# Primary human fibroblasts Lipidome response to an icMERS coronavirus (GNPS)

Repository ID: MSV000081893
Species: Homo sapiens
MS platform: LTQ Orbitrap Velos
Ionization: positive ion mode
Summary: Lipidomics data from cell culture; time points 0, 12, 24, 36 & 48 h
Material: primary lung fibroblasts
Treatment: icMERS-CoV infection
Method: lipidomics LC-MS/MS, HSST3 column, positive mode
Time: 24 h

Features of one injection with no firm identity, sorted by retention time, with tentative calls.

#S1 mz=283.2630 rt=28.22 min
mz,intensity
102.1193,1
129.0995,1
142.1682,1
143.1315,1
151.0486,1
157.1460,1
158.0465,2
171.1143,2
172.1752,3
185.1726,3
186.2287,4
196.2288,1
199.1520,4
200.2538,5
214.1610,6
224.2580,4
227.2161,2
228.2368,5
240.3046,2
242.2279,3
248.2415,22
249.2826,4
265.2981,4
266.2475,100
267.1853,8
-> Best ion formula, uncertain: C18H35O2+. A better scan would help confirm this. Much of the strong signal is not assigned to this ion.

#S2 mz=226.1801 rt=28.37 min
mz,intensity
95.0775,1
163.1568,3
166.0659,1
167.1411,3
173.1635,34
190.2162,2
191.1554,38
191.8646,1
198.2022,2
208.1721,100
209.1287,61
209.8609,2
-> The ion is C13H24NO2+. A better scan would help confirm this. Much of the strong signal is not assigned to this ion.

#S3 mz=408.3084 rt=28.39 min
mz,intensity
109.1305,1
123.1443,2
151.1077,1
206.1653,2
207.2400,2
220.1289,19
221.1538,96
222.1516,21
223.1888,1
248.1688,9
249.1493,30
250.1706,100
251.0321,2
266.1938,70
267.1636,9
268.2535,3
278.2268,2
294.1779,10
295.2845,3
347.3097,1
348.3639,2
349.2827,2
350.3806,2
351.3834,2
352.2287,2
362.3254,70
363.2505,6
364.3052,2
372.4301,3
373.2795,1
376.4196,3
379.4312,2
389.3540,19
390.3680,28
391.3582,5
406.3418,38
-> Best ion formula, uncertain: C24H42NO4+. Much of the strong signal is not assigned to this ion.

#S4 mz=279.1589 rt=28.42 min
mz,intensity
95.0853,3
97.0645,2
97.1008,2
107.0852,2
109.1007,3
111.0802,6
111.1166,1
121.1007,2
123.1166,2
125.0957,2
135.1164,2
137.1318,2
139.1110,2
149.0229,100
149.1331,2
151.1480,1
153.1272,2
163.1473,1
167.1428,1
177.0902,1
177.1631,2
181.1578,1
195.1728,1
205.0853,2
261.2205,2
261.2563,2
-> Tentatively Dibutyl phthalate, CCCCOC(=O)c1ccccc1C(=O)OCCCC or a related isomer (C16H22O4, [M+H]+). Class: Benzene and substituted derivatives. (p = 0.50).
Assigned peaks: 111.0802 C7H11O+; 149.0229 C8H5O3+
Possible structures for C16H22O4 [M+H]+ (probability): Dibutyl phthalate, CCCCOC(=O)c1ccccc1C(=O)OCCCC (0.50); Diisobutyl phthalate, CC(C)COC(=O)c1ccccc1C(=O)OCC(C)C (0.07); MEHP, CCCCC(CC)COC(=O)c1ccccc1C(=O)O (0.05); none of these (0.38)

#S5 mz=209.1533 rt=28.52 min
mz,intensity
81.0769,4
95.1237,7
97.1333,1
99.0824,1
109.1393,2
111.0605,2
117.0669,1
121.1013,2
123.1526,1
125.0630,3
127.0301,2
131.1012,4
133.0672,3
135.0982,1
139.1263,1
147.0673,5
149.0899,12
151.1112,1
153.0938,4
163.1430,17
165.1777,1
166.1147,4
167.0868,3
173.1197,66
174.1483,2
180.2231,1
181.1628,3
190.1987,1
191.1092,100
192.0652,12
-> The ion is C13H21O2+. A better scan would help confirm this. Much of the strong signal is not assigned to this ion.

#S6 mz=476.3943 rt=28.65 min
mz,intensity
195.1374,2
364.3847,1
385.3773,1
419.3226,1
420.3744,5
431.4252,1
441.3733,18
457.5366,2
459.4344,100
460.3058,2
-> Best ion formula, uncertain: C26H54NO6+. A better scan would help confirm this. Much of the strong signal is not assigned to this ion.

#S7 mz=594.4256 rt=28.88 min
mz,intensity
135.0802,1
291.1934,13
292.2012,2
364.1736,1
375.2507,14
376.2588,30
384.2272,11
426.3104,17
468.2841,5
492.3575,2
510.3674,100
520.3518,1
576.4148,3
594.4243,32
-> Formula candidates: C34H61NO5P+ (score 0.47, explains 97%).

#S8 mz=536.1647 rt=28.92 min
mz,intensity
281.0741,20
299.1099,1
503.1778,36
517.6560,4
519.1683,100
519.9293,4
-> Likely siloxane background ion. A better scan would help confirm this. (p = 0.93)
